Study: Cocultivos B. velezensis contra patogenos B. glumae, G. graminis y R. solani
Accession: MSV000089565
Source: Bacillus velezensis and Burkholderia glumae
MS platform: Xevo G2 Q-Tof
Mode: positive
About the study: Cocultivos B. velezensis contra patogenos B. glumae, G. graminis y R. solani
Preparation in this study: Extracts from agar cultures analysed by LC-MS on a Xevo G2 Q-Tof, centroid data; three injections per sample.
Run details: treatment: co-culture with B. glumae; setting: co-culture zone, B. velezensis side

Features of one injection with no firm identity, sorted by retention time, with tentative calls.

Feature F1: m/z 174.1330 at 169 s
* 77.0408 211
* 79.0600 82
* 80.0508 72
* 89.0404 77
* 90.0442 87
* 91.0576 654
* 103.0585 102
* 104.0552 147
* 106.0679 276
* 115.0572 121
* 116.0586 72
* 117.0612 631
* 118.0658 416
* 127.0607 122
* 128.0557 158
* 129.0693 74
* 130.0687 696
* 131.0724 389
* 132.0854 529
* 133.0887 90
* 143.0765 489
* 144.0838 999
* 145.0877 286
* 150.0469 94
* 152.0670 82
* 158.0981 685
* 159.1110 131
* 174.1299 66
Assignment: Losses from the precursor: C3H6 to 132.0854.

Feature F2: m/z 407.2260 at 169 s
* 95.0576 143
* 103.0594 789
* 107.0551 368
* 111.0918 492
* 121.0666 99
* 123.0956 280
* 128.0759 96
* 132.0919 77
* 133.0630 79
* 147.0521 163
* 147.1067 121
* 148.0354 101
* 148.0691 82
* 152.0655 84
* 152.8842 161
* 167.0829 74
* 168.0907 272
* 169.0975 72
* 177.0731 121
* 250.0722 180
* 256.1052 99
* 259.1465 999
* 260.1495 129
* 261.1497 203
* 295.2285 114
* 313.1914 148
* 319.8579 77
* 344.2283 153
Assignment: Ion formula probably C26H31O4+. Possibly formed in the source. Much of the strong signal is not assigned to this ion.

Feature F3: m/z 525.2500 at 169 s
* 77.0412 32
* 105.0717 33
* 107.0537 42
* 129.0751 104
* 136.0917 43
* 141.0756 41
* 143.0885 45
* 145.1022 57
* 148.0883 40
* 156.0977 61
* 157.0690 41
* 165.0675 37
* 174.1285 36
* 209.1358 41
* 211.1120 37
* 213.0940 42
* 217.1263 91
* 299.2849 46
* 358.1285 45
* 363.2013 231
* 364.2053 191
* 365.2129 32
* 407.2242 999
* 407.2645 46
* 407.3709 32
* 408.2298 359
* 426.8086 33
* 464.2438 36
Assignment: Ion formula probably C28H38NaO8+. Confidence 0.88.
Peak assignments: 407.2242 C26H31O4+ (loss of C2H7NaO4); 364.2053 C24H28O3+•; 145.1022 C11H13+

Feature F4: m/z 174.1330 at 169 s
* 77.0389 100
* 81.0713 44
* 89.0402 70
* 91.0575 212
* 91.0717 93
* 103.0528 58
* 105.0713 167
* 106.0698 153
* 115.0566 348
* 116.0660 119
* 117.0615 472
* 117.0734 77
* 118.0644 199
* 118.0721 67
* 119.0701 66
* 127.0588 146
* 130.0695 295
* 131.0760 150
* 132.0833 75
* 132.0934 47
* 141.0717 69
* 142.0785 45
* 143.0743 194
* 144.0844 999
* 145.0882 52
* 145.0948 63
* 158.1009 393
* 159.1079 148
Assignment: Ion formula probably C9H20NS+. This spectrum alone may not be enough to confirm it. Confidence 0.64.
Peak assignments: 158.1009 C8H16NS+ (loss of CH4); 144.0844 C7H14NS+ (loss of C2H6); 130.0695 C6H12NS+ (loss of C3H8); 117.0734 C6H13S+ (loss of C3H7N); 106.0698 C4H12NS+ (loss of C5H8); 91.0575 C4H11S+ (loss of C5H9N); 81.0713 C6H9+ (loss of C3H11NS)

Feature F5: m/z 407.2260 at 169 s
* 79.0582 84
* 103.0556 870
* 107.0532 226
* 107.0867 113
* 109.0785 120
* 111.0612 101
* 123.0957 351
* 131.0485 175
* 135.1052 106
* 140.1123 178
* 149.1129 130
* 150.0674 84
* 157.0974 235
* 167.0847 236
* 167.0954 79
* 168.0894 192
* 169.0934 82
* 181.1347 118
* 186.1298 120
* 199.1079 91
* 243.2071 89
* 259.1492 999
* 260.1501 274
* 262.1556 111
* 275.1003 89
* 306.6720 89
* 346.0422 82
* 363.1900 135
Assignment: Ion formula probably C26H31O4+. Possibly formed in the source.

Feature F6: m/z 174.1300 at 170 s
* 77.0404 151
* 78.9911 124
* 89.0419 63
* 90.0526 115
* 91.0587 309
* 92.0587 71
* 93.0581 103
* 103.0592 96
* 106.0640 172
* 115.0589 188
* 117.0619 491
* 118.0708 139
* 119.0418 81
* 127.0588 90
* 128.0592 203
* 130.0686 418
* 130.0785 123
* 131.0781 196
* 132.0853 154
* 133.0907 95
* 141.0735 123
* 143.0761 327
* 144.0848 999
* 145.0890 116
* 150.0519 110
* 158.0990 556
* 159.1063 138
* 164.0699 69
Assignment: Ion formula probably C12H16N+. This scan alone may not settle the call. Much of the strong signal is not assigned to this ion.

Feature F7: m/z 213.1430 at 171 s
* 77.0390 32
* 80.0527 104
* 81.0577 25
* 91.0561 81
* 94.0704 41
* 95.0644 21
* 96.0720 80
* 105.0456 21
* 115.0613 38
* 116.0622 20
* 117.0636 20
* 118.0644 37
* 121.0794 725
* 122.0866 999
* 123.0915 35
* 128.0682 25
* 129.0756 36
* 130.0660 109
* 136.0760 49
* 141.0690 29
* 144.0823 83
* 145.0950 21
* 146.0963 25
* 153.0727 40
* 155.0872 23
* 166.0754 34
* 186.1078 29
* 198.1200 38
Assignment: Not annotated.

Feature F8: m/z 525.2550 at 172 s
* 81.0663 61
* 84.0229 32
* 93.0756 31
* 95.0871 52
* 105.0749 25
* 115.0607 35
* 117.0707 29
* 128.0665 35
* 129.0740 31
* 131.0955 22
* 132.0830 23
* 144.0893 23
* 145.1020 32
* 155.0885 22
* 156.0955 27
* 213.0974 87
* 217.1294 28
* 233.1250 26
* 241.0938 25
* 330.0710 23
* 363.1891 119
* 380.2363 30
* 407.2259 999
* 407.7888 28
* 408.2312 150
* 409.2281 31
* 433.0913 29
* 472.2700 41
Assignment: Ion formula probably C28H34FN4O5+. Confidence 0.55.
Ranked candidates for C28H33FN4O5 [M+H]+: COCCC1CN(C2=Nc3ccc(F)cc3Nc3ccc(C4CC4)cc32)C(OC(=O)CCC(=O)O)CN1C: 0.10; something else: 0.90
Peak assignments: 95.0871 C7H11+
